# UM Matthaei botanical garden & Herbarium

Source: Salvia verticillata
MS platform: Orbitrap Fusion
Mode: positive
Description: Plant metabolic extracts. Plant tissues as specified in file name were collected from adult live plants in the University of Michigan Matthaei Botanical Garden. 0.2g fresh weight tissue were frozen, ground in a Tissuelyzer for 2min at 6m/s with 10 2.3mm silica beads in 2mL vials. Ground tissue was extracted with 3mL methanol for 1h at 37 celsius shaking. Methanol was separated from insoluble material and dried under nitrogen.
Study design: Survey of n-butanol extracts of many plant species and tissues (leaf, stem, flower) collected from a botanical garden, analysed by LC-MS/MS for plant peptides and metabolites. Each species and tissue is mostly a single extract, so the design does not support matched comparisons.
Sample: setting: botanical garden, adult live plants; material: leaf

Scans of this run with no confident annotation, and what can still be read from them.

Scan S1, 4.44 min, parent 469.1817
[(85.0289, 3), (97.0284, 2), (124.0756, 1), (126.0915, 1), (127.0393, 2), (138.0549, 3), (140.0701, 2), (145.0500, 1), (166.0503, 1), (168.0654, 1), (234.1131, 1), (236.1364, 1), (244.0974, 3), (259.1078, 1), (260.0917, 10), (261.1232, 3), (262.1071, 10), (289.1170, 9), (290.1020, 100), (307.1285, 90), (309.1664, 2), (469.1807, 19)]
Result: Tentative composition C21H29N2O10+. This scan alone may not settle the call.
Annotated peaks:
260.0917 C14H14NO4+
262.1071 C14H16NO4+
289.1170 C15H17N2O4+
290.1020 C15H16NO5+
307.1285 C15H19N2O5+
469.1807 C21H29N2O10+ precursor

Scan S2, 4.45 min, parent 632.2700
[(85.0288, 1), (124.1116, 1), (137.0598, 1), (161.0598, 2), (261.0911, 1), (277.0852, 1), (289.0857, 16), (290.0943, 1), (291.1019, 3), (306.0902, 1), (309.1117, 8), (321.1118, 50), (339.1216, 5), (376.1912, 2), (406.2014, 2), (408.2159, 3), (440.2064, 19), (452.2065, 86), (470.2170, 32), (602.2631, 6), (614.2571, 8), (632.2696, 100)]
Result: Ion C32H42NO12+, likely [M+H]+ of C32H41NO12; structure open.
Annotated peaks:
289.0857 C19H13O3+
309.1117 C19H17O4+
321.1118 C20H17O4+
339.1216 C20H19O5+
440.2064 C25H30NO6+
452.2065 C26H30NO6+
470.2170 C26H32NO7+
614.2571 C32H40NO11+ (loss of H2O)
632.2696 C32H42NO12+ precursor

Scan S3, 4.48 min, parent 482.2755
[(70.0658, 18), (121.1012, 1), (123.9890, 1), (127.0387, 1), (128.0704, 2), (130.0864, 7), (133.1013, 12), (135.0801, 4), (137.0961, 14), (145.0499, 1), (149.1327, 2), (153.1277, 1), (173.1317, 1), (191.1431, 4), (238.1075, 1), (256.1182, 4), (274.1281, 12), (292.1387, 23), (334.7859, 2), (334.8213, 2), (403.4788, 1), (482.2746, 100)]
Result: Tentative composition C25H40NO8+.
Annotated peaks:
70.0658 C4H8N+
121.1012 C9H13+
127.0387 C6H7O3+
128.0704 C6H10NO2+
130.0864 C6H12NO2+
133.1013 C10H13+
135.0801 C9H11O+
137.0961 C9H13O+
145.0499 C6H9O4+
149.1327 C11H17+
153.1277 C10H17O+
173.1317 C13H17+
191.1431 C13H19O+
238.1075 C12H16NO4+
256.1182 C12H18NO5+
274.1281 C12H20NO6+
292.1387 C12H22NO7+
482.2746 C25H40NO8+ precursor

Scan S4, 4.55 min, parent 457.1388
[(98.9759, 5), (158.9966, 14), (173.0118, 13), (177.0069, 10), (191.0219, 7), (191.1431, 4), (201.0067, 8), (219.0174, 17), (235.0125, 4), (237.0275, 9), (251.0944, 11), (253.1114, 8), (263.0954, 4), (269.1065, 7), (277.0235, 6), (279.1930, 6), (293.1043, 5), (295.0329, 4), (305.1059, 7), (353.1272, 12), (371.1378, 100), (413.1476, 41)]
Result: Losses from the precursor: CO2 to 413.1476, C3H2O3 to 371.1378. Ranked ion formulas (unconfirmed): C18H25N4O8S+ 0.21.

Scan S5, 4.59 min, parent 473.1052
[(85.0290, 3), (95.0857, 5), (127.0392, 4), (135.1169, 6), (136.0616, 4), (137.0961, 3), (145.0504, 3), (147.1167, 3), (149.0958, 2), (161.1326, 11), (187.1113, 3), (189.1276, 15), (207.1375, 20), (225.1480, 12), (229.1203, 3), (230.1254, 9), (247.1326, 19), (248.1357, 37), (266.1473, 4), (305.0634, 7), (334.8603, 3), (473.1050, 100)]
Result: Tentative composition C21H22NaO11+.
Annotated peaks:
85.0290 C4H5O2+
95.0857 C7H11+
127.0392 C6H7O3+
135.1169 C10H15+
137.0961 C9H13O+
145.0504 C6H9O4+
147.1167 C11H15+
149.0958 C10H13O+
161.1326 C12H17+
187.1113 C13H15O+
189.1276 C13H17O+
207.1375 C13H19O2+
229.1203 C13H18NaO2+
247.1326 C15H19O3+
305.0634 C13H14NaO7+
473.1050 C21H22NaO11+ precursor

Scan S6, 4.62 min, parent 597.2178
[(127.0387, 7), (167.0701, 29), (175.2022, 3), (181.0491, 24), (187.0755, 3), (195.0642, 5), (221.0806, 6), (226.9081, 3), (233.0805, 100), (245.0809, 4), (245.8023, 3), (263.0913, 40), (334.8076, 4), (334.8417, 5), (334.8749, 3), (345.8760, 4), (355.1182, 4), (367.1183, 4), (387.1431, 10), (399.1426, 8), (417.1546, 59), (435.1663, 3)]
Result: [M+H]+ of C28H36O14; a weak lead is COc1cc(C(=O)C2COC(c3cc(OC)c(OC4OC(CO)C(O)C(O)C4O)c(OC)c3)C2CO)cc(OC)c1O or something close to it.
Annotated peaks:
127.0387 C6H7O3+
167.0701 C9H11O3+
181.0491 C9H9O4+
195.0642 C10H11O4+
221.0806 C12H13O4+
233.0805 C13H13O4+
245.0809 C14H13O4+
263.0913 C14H15O5+
355.1182 C20H19O6+
387.1431 C21H23O7+
399.1426 C22H23O7+
417.1546 C22H25O8+

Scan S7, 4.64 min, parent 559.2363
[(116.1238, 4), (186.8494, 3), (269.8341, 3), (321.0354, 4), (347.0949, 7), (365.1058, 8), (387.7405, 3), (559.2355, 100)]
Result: Tentative composition C24H40NaO13+.

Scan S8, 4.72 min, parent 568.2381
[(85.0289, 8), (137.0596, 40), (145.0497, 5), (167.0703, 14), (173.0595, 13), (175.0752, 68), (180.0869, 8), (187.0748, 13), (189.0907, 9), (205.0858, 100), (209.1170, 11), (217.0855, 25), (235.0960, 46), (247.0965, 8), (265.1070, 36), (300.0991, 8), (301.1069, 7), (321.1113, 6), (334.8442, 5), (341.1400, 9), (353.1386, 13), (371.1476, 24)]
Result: [M+NH4]+ of C27H34O12; a weak lead is Isoeucommin A, COc1cc(C2OCC3C(c4cc(OC)c(O)c(OC)c4)OCC23)ccc1OC1OC(CO)C(O)C(O)C1O or something close to it.
Ranked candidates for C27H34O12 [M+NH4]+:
Isoeucommin A, COc1cc(C2OCC3C(c4cc(OC)c(O)c(OC)c4)OCC23)ccc1OC1OC(CO)C(O)C(O)C1O (26%)
Eucommin A, COc1cc(C2OCC3C(c4cc(OC)c(OC5OC(CO)C(O)C(O)C5O)c(OC)c4)OCC23)ccc1O (11%)
other (63%)
Annotated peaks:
85.0289 C4H5O2+
137.0596 C8H9O2+
145.0497 C6H9O4+
167.0703 C9H11O3+
173.0595 C11H9O2+
175.0752 C11H11O2+
180.0869 C6H14NO5+
187.0748 C12H11O2+
189.0907 C12H13O2+
205.0858 C12H13O3+
209.1170 C12H17O3+
217.0855 C13H13O3+
235.0960 C13H15O4+
247.0965 C14H15O4+
265.1070 C14H17O5+
301.1069 C17H17O5+
341.1400 C20H21O5+
371.1476 C21H23O6+

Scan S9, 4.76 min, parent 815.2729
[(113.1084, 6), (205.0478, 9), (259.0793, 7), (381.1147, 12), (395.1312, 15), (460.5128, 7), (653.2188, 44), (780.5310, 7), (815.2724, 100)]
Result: Tentative composition C38H48NaO18+.
Ranked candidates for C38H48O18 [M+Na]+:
COc1ccc(-c2oc3c(CC=C(C)C)c(OC4OC(CO)C(O)C(O)C4O)ccc3c(=O)c2OC2OC(C)C(O)C(O)C2OC2OCC(O)C(O)C2O)cc1 (11%)
COc1ccc(-c2oc3c(CC=C(C)C)c(OC4OC(CO)C(O)C(O)C4O)ccc3c(=O)c2OC2OCC(O)C(O)C2OC2OC(C)C(O)C(O)C2O)cc1 (4%)
other (85%)
Annotated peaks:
205.0478 C9H10NaO4+
259.0793 C9H16NaO7+
381.1147 C16H22NaO9+
395.1312 C17H24NaO9+
653.2188 C32H38NaO13+
815.2724 C38H48NaO18+ precursor

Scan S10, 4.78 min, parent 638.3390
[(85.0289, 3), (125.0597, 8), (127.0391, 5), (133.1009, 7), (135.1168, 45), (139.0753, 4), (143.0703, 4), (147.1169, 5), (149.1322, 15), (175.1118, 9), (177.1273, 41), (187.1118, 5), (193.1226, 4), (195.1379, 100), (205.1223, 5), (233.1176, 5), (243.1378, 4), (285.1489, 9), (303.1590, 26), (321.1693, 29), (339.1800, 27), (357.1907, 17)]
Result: Ranked ion formulas (unconfirmed): C29H52NO14+ 0.80. If C29H52NO14+: fragment formulas: 357.1907 C18H29O7+, 339.1800 C18H27O6+, 321.1693 C18H25O5+, 303.1590 C18H23O4+, 285.1489 C18H21O3+, 233.1176 C14H17O3+, 205.1223 C13H17O2+, 195.1379 C12H19O2+, 193.1226 C12H17O2+, 187.1118 C13H15O+, 177.1273 C12H17O+, 175.1118 C12H15O+, 149.1322 C11H17+, 147.1169 C11H15+, 143.0703 C7H11O3+, 139.0753 C8H11O2+, 135.1168 C10H15+, 133.1009 C10H13+, 127.0391 C6H7O3+, 125.0597 C7H9O2+.

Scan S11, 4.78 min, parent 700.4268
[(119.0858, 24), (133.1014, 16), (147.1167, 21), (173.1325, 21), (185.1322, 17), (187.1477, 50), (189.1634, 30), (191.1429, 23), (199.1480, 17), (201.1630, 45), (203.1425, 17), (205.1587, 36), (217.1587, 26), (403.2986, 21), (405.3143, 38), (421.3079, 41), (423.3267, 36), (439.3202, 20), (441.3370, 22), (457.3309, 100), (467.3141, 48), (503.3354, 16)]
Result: [M+NH4]+ of C36H58O12; probably CC1(C)CCC2(C(=O)OC3OC(CO)C(O)C(O)C3O)CCC3(C)C(=CCC4C5(C)CC(O)C(O)C(C)(CO)C5C(O)CC43C)C2C1O or a near isomer.
Annotated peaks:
119.0858 C9H11+
133.1014 C10H13+
147.1167 C11H15+
173.1325 C13H17+
185.1322 C14H17+
187.1477 C14H19+
189.1634 C14H21+
191.1429 C13H19O+
199.1480 C15H19+
201.1630 C15H21+
203.1425 C14H19O+
205.1587 C14H21O+
217.1587 C15H21O+
441.3370 C29H45O3+
457.3309 C29H45O4+
503.3354 C30H47O6+

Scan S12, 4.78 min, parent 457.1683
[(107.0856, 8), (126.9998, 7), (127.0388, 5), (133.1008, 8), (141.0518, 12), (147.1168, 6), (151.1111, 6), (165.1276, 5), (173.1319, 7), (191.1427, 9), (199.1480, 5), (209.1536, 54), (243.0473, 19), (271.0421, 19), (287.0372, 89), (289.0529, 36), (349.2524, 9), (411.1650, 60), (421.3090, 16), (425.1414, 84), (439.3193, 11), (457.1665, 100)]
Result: Losses from the precursor: CH4O to 425.1414. Small ions: 173.1319 C13H17+, 165.1276 C11H17O+, 147.1168 C11H15+, 133.1008 C10H13+, 107.0856 C8H11+.

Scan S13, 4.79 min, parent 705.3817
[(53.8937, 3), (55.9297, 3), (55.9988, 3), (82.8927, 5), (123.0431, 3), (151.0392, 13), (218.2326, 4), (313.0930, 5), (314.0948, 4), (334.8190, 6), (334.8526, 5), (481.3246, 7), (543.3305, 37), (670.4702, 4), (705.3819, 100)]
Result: Tentative composition C36H58NaO12+.
Annotated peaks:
123.0431 C7H7O2+
151.0392 C8H7O3+
313.0930 C14H17O8+
314.0948 C21H14O3+•
705.3819 C36H58NaO12+ precursor

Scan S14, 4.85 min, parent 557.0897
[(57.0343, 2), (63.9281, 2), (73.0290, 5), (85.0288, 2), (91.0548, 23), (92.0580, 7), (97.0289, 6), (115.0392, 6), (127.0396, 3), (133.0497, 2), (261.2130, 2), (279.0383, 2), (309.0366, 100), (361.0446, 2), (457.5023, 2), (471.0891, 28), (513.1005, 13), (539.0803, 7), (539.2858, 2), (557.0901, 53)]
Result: [M+Na]+ of C24H22O14; probably Luteolin 7-O-(6''-malonylglucoside), O=C(O)CC(=O)OCC1OC(Oc2cc(O)c3c(=O)cc(-c4ccc(O)c(O)c4)oc3c2)C(O)C(O)C1O or a near isomer.
Ranked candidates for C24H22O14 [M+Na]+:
Luteolin 7-O-(6''-malonylglucoside), O=C(O)CC(=O)OCC1OC(Oc2cc(O)c3c(=O)cc(-c4ccc(O)c(O)c4)oc3c2)C(O)C(O)C1O (18%)
other (82%)
Annotated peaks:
73.0290 C3H5O2+
91.0548 C7H7+
97.0289 C5H5O2+
115.0392 C5H7O3+
309.0366 C15H10NaO6+
471.0891 C21H20NaO11+ (loss of C3H2O3)
513.1005 C23H22NaO12+ (loss of CO2)
539.0803 C24H20NaO13+ (loss of H2O)
557.0901 C24H22NaO14+ precursor

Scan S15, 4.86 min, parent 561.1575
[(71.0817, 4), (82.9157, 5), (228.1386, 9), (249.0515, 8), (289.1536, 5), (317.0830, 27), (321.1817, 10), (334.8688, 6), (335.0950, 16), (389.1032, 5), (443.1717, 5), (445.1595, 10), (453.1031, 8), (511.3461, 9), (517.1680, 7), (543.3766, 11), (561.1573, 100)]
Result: Tentative composition C25H30NaO13+.
Annotated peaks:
249.0515 C14H10NaO3+
317.0830 C11H18NaO9+
321.1817 C20H26NaO2+
335.0950 C11H20NaO10+
389.1032 C23H17O6+
443.1717 C24H27O8+
453.1031 C20H21O12+
517.1680 C24H30NaO11+ (loss of CO2)
561.1573 C25H30NaO13+ precursor

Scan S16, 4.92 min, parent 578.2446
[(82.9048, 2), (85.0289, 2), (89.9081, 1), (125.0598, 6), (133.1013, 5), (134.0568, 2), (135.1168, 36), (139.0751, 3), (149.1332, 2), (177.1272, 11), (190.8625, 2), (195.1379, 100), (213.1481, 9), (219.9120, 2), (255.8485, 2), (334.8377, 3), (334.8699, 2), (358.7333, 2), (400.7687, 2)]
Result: Ion C25H40NO14+, likely [M+NH4]+ of C25H36O14; structure open. Class: Organooxygen compounds. This scan alone may not settle the call.
Annotated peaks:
125.0598 C7H9O2+
133.1013 C10H13+
135.1168 C10H15+
177.1272 C12H17O+
195.1379 C12H19O2+
213.1481 C12H21O3+

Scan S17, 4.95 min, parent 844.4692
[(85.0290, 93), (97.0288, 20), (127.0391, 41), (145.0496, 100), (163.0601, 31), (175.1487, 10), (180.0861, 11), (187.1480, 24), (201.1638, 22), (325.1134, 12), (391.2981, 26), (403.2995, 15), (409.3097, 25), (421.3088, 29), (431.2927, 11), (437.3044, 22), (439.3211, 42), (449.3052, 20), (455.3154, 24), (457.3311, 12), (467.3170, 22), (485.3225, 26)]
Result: [M+NH4]+ of C42H66O16; a weak lead is CC1CCC2(C(=O)OC3OC(COC4OC(CO)C(O)C(O)C4O)C(O)C(O)C3O)CCC3(C)C(=CCC4C5(C)CCC(O)C(C)(C(=O)O)C5CCC43C)C2C1(C)O or something close to it. Class: Prenol lipids.
Annotated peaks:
85.0290 C4H5O2+
97.0288 C5H5O2+
127.0391 C6H7O3+
145.0496 C6H9O4+
163.0601 C6H11O5+
175.1487 C13H19+
180.0861 C6H14NO5+
187.1480 C14H19+
201.1638 C15H21+
325.1134 C12H21O10+
391.2981 C28H39O+
403.2995 C29H39O+
409.3097 C28H41O2+
421.3088 C29H41O2+
431.2927 C30H39O2+
437.3044 C29H41O3+
439.3211 C29H43O3+
449.3052 C30H41O3+
455.3154 C29H43O4+
457.3311 C29H45O4+
467.3170 C30H43O4+

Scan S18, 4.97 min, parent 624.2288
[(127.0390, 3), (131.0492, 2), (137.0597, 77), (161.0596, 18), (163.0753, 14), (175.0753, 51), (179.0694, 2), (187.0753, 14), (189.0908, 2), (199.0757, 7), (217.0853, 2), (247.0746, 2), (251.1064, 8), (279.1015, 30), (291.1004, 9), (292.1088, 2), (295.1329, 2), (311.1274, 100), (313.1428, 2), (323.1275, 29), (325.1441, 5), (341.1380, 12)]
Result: Ion C29H38NO14+, likely [M+NH4]+ of C29H34O14; structure open.
Ranked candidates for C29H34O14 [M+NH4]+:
COc1cc(C2Oc3c(OC)cc(C=CCOC4OC(COC(=O)CC(=O)O)C(O)C(O)C4O)cc3C2CO)ccc1O (in silico) (10%)
other (90%)
Annotated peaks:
137.0597 C8H9O2+
161.0596 C10H9O2+
163.0753 C10H11O2+
175.0753 C11H11O2+
187.0753 C12H11O2+
199.0757 C13H11O2+
251.1064 C17H15O2+
279.1015 C18H15O3+
291.1004 C19H15O3+
311.1274 C19H19O4+
323.1275 C20H19O4+
325.1441 C20H21O4+
341.1380 C20H21O5+

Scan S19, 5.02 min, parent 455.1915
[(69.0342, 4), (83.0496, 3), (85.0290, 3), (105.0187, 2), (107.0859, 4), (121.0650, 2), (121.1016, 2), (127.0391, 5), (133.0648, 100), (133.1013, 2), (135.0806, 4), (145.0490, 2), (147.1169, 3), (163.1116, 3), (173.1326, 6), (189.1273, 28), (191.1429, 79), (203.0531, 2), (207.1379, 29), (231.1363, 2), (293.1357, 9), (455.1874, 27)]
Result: Tentative composition C22H31O10+.
Annotated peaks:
127.0391 C6H7O3+
133.0648 C9H9O+
173.1326 C13H17+
189.1273 C13H17O+
191.1429 C13H19O+
207.1379 C13H19O2+
455.1874 C22H31O10+ precursor

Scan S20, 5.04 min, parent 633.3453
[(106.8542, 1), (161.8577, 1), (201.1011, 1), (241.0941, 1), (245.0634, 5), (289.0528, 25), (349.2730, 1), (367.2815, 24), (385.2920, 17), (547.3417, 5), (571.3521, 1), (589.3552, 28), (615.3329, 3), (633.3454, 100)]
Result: Losses from the precursor: H2O to 615.3329, CO2 to 589.3552.

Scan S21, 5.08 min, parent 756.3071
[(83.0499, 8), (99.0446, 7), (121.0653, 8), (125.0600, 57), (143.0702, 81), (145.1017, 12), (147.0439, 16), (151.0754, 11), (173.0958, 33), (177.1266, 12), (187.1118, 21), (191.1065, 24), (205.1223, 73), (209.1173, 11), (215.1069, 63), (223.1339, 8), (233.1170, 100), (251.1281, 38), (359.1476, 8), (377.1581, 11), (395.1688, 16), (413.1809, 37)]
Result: Ion C35H50NO17+, likely [M+NH4]+ of C35H46O17; structure open.
Annotated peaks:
83.0499 C5H7O+
99.0446 C5H7O2+
121.0653 C8H9O+
125.0600 C7H9O2+
143.0702 C7H11O3+
145.1017 C11H13+
147.0439 C9H7O2+
151.0754 C9H11O2+
173.0958 C12H13O+
177.1266 C12H17O+
187.1118 C13H15O+
191.1065 C12H15O2+
205.1223 C13H17O2+
209.1173 C12H17O3+
215.1069 C14H15O2+
223.1339 C13H19O3+
233.1170 C14H17O3+
251.1281 C14H19O4+
359.1476 C20H23O6+
377.1581 C20H25O7+
395.1688 C20H27O8+
413.1809 C20H29O9+

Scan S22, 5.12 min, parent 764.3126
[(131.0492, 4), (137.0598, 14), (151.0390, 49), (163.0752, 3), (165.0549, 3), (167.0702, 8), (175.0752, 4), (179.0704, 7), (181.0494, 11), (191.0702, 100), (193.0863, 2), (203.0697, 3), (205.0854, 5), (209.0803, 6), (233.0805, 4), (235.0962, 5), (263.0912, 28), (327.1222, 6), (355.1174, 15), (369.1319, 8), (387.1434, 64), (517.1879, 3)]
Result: [M+NH4]+ of C37H46O16; a weak lead is COc1cc(C2OC(c3cc(OC)c(OC(CO)C(O)c4ccc(OC5OC(CO)C(O)C(O)C5O)c(OC)c4)c(OC)c3)C3COCC23)ccc1O or something close to it. Class: Lignan glycosides.
Annotated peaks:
137.0598 C8H9O2+
151.0390 C8H7O3+
167.0702 C9H11O3+
179.0704 C10H11O3+
181.0494 C9H9O4+
191.0702 C11H11O3+
205.0854 C12H13O3+
209.0803 C11H13O4+
235.0962 C13H15O4+
263.0912 C14H15O5+
327.1222 C19H19O5+
355.1174 C20H19O6+
369.1319 C21H21O6+
387.1434 C21H23O7+
